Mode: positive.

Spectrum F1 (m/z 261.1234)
67.0421,75
94.0527,1000 "C5H6N2+•"
130.0654,81 "C9H8N+ indolylmethyl (quinolinium)"
159.0920,408 "C10H11N2+ tryptophan immonium"
160.0757,141 "C10H10NO+"
169.0764,74 "C11H9N2+ (loss of C3H8O3)"
183.0730,71
187.0870,103 "C11H11N2O+ (loss of C3H6O2)"
201.1028,389 "C12H13N2O+ (loss of C2H4O2)"
202.0869,435 "C12H12NO2+ (loss of C2H5NO)"
Interpretation: Likely methyl (2S)-2-acetamido-3-(1H-indol-3-yl)propanoate, COC(=O)C(Cc1c[nH]c2ccccc12)NC(C)=O (C14H16N2O3, [M+H]+). It comes off at 3.3 min.
Candidates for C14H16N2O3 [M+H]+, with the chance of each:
- methyl (2S)-2-acetamido-3-(1H-indol-3-yl)propanoate, COC(=O)C(Cc1c[nH]c2ccccc12)NC(C)=O, p=0.79
- N-acetyl-N-[2-(5-hydroxy-1H-indol-3-yl)ethyl]acetamide, CC(=O)N(CCc1c[nH]c2ccc(O)cc12)C(C)=O, p=0.03
- none of these, p=0.18

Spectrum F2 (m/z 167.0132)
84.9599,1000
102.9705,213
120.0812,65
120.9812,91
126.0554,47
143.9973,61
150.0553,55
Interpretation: Likely inorganic or metal-containing ion. It comes off at 2.5 min.

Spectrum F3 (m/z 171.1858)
72.0811,135 "C4H10N+ (loss of C6H13N)"
86.0966,98 "C5H12N+ (loss of C5H11N)"
89.0710,61
100.1122,1000 "C6H14N+ (loss of C4H9N)"
101.1156,63
113.1075,241 "C6H13N2+ (loss of C4H10)"
128.1437,51 "C8H18N+ (loss of C2H5N)"
142.1468,905
143.1501,66
171.1858,198 "precursor"
Interpretation: Ion C10H23N2+, likely [M+H]+ of C10H22N2; structure open. It comes off at 3.4 min.
Candidates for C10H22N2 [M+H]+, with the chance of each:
- N,N,N',N'-tetraethylethene-1,2-diamine, CCN(C=CN(CC)CC)CC, p=0.17
- none of these, p=0.83

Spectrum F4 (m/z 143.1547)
72.0811,256 "C4H10N+ (loss of C4H9N)"
84.9599,409
85.0762,97 "C4H9N2+ (loss of C4H10)"
100.1122,662 "C6H14N+ (loss of C2H5N)"
102.9705,77
114.1155,1000
115.1188,68
120.0239,148
121.9665,115
143.1547,168 "precursor"
Interpretation: Ion C8H19N2+, likely [M+H]+ of C8H18N2; structure open. It comes off at 3.3 min.

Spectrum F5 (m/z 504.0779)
70.0655,313 "C4H8N+"
72.0812,96 "C4H10N+"
86.0966,220
89.0599,171
91.8893,154
137.0603,86 "C8H9O2+"
347.0691,101 "C14H13N5O4S+•"
348.0774,263
446.3370,87
504.0773,1000 "precursor"
Interpretation: Tentatively O=S(=O)(Nc1ccccn1)c1ccc(Nc2ccc(S(=O)(=O)Nc3ccccn3)cc2)cc1 or a related isomer (C22H19N5O4S2, [M+Na]+). Class: Benzene and substituted derivatives. This ion alone may not settle the call. It comes off at 2.9 min.

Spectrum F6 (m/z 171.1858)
72.0811,130 "C4H10N+ (loss of C6H13N)"
86.0966,89 "C5H12N+ (loss of C5H11N)"
89.0710,74
100.1122,1000 "C6H14N+ (loss of C4H9N)"
101.1156,61
113.1075,221 "C6H13N2+ (loss of C4H10)"
142.1469,826
143.1500,66
148.9773,97
171.1859,177 "precursor"
Interpretation: Ion C10H23N2+, likely [M+H]+ of C10H22N2; structure open. It comes off at 3.0 min.
Candidates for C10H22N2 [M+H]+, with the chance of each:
- N,N,N',N'-tetraethylethene-1,2-diamine, CCN(C=CN(CC)CC)CC, p=0.17
- none of these, p=0.83

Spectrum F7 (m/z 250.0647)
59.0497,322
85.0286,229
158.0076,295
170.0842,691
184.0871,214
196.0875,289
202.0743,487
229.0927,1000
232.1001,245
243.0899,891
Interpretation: Tentative composition C11H12N3O2S+. Much of the strong signal is not assigned to this ion. It comes off at 2.7 min.

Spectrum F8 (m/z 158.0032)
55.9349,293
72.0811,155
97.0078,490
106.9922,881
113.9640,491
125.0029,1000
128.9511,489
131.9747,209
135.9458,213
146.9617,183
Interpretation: No formula scored well. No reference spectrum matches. It comes off at 2.6 min.

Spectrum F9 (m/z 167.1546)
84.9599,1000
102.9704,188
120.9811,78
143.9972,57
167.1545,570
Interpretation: Tentative composition C10H19N2+. This spectrum alone may not be enough to confirm it. Much of the strong signal is not assigned to this ion. It comes off at 3.5 min.

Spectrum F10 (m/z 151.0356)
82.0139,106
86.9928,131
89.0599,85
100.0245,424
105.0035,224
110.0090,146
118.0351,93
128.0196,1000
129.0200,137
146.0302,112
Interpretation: Probably not a sample metabolite as such: magnesium adduct ion, MgC5H7N2O2+. It comes off at 3.2 min.

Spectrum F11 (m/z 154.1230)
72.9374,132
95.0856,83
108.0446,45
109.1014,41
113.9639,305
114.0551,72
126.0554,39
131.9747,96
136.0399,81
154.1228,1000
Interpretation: Tentative composition C9H16NO+. It comes off at 3.7 min.

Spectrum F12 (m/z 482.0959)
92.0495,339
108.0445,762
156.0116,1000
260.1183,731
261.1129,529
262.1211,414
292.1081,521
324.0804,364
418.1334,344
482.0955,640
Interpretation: Fragments with one fitting formula: 108.0445 C6H6NO+, 92.0495 C6H6N+. No formula scored well. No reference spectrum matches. It comes off at 3.6 min.

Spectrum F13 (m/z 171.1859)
72.0811,136 "C4H10N+ (loss of C6H13N)"
86.0966,85 "C5H12N+ (loss of C5H11N)"
89.0711,71
100.1122,1000 "C6H14N+ (loss of C4H9N)"
101.1156,59
113.1075,237 "C6H13N2+ (loss of C4H10)"
128.1437,47 "C8H18N+ (loss of C2H5N)"
142.1469,994
143.1500,82
171.1859,215 "precursor"
Interpretation: Ion C10H23N2+, likely [M+H]+ of C10H22N2; structure open. It comes off at 3.5 min.
Candidates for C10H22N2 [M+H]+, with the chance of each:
- N,N,N',N'-tetraethylethene-1,2-diamine, CCN(C=CN(CC)CC)CC, p=0.17
- none of these, p=0.83

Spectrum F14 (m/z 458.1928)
86.0966,208 "C5H12N+"
124.0761,193 "C7H10NO+"
138.0918,951 "C8H12NO+"
139.0949,98
168.0658,140 "C8H10NO3+"
299.1030,252 "C16H15N2O4+"
304.0818,398 "C15H14NO6+"
317.1135,1000 "C16H17N2O5+"
318.1166,244
321.1084,492 "C15H17N2O6+"
Interpretation: Tentative composition C23H28N3O7+. It comes off at 2.8 min.

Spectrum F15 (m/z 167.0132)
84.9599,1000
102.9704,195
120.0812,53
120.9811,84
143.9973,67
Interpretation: Likely inorganic or metal-containing ion. It comes off at 2.7 min.

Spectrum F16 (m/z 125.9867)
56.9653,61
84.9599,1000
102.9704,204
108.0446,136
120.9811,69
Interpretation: Probably not a sample metabolite as such: calcium adduct ion, CaC3H4NO2+. It comes off at 2.5 min.

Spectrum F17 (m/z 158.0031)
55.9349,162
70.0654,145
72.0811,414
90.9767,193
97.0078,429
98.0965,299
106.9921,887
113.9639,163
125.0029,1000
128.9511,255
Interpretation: No formula scored well. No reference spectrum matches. It comes off at 3.7 min.

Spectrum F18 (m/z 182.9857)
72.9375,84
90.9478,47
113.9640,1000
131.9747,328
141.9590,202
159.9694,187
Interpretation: Likely inorganic or metal-containing ion. It comes off at 3.3 min.

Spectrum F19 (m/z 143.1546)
72.0811,221 "C4H10N+ (loss of C4H9N)"
84.9599,441
85.0762,100 "C4H9N2+ (loss of C4H10)"
100.1122,654 "C6H14N+ (loss of C2H5N)"
102.9704,98
114.1154,1000
115.1188,72
120.0239,170
121.9664,111
143.1547,175 "precursor"
Interpretation: Ion C8H19N2+, likely [M+H]+ of C8H18N2; structure open. It comes off at 3.2 min.

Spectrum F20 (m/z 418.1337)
261.1138,146 "C16H13N4+"
262.1215,1000 "C16H14N4+•"
263.1252,165
418.1336,954 "precursor"
Interpretation: Tentative composition C22H20N5O2S+. It comes off at 2.9 min.

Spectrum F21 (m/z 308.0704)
108.0447,230 "C6H6NO+"
110.0478,884 "C5H6N2O+•"
134.0605,453 "C8H8NO+"
150.0916,146 "C9H12NO+"
166.0866,221 "C9H12NO2+"
177.0552,150 "C10H9O3+"
198.0227,830 "C8H8NO3S+"
214.0538,175 "C9H12NO3S+ (loss of C4H2N2O)"
242.0927,531 "C13H12N3O2+ (loss of H2O2S)"
308.0703,1000 "precursor"
Interpretation: [M+H]+ of C13H13N3O4S; best candidate, uncertain: N-[4-[(3-hydroxy-2-pyridinyl)sulfamoyl]phenyl]acetamide, CC(=O)Nc1ccc(S(=O)(=O)Nc2ncccc2O)cc1. Class: Benzene and substituted derivatives. It comes off at 2.6 min.
Candidates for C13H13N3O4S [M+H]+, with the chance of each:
- N-[4-[(3-hydroxy-2-pyridinyl)sulfamoyl]phenyl]acetamide, CC(=O)Nc1ccc(S(=O)(=O)Nc2ncccc2O)cc1, p=0.61
- N-[4-[(5-hydroxy-2-pyridinyl)sulfamoyl]phenyl]acetamide, CC(=O)Nc1ccc(S(=O)(=O)Nc2ccc(O)cn2)cc1, p=0.08
- none of these, p=0.31

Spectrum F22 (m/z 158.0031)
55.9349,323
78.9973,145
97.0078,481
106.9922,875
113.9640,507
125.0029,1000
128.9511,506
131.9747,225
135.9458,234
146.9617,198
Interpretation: No formula scored well. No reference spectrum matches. It comes off at 2.4 min.

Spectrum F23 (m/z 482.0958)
94.0527,580 "C5H6N2+•"
95.0605,374 "C5H7N2+"
157.0068,605 "C5H5N2O2S+"
230.0273,295
248.0378,457 "C12H10NO3S+"
260.1185,237
262.0171,427 "C12H8NO4S+"
276.1133,206
388.0424,1000 "C17H14N3O4S2+ (loss of C5H6N2)"
482.0957,232 "precursor"
Interpretation: Tentatively O=S(=O)(Nc1ccccn1)c1ccc(Nc2ccc(S(=O)(=O)Nc3ccccn3)cc2)cc1 or a related isomer (C22H19N5O4S2, [M+H]+). Class: Benzene and substituted derivatives. It comes off at 2.9 min.
Candidates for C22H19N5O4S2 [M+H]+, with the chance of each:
- O=S(=O)(Nc1ccccn1)c1ccc(Nc2ccc(S(=O)(=O)Nc3ccccn3)cc2)cc1, p=0.40
- none of these, p=0.60

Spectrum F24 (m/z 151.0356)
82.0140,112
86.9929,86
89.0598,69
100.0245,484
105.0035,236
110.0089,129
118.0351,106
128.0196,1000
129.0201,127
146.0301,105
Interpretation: Probably not a sample metabolite as such: magnesium adduct ion, MgC5H7N2O2+. It comes off at 2.7 min.

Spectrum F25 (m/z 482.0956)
95.0604,686 "C5H7N2+"
157.0068,168 "C5H5N2O2S+"
167.0734,189
259.1106,359
260.1184,1000
261.1223,175
291.1003,139
340.0752,878 "C17H14N3O3S+"
341.0785,174
482.0954,645 "precursor"
Interpretation: Composition C22H20N5O4S2+; not identified further. Class: Benzene and substituted derivatives. It comes off at 3.1 min.

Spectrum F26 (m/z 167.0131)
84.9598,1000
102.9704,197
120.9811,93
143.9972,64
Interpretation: Likely inorganic or metal-containing ion. It comes off at 3.5 min.

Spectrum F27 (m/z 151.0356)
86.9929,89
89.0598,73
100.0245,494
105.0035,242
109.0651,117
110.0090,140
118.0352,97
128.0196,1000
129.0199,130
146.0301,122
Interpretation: Probably not a sample metabolite as such: magnesium adduct ion, MgC5H7N2O2+. It comes off at 3.4 min.

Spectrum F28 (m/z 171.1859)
72.0448,76
72.0812,135 "C4H10N+ (loss of C6H13N)"
86.0966,104 "C5H12N+ (loss of C5H11N)"
89.0710,113
100.1122,1000 "C6H14N+ (loss of C4H9N)"
113.1076,155 "C6H13N2+ (loss of C4H10)"
130.9668,154
142.1469,581
148.9774,262
171.1859,139 "precursor"
Interpretation: Ion C10H23N2+, likely [M+H]+ of C10H22N2; structure open. It comes off at 2.4 min.
Candidates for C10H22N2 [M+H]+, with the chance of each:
- N,N,N',N'-tetraethylethene-1,2-diamine, CCN(C=CN(CC)CC)CC, p=0.17
- none of these, p=0.83

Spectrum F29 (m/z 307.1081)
289.0974,1000 "C18H13N2O2+ (loss of H2O)"
290.1010,211
307.1080,306 "precursor"
Interpretation: Ion C18H15N2O3+, likely [M+H]+ of C18H14N2O3; structure open. It comes off at 2.9 min.

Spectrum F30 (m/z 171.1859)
72.0811,104 "C4H10N+ (loss of C6H13N)"
86.0965,80 "C5H12N+ (loss of C5H11N)"
89.0710,73
100.1122,1000 "C6H14N+ (loss of C4H9N)"
101.1156,72
113.1076,189 "C6H13N2+ (loss of C4H10)"
130.9668,77
142.1468,718
148.9773,128
171.1858,179 "precursor"
Interpretation: Ion C10H23N2+, likely [M+H]+ of C10H22N2; structure open. It comes off at 2.8 min.
Candidates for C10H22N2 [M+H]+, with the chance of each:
- N,N,N',N'-tetraethylethene-1,2-diamine, CCN(C=CN(CC)CC)CC, p=0.17
- none of these, p=0.83

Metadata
Sample origin: Homo sapiens
Mass spectrometer: Q Exactive
Preparation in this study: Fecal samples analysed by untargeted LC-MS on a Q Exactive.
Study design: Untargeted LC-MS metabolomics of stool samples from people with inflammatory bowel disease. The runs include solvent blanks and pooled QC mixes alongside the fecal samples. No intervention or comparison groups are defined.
Clinical group: inflammatory bowel disease
Material: feces
Title: IBD Stool Samples Metabolomics
MassIVE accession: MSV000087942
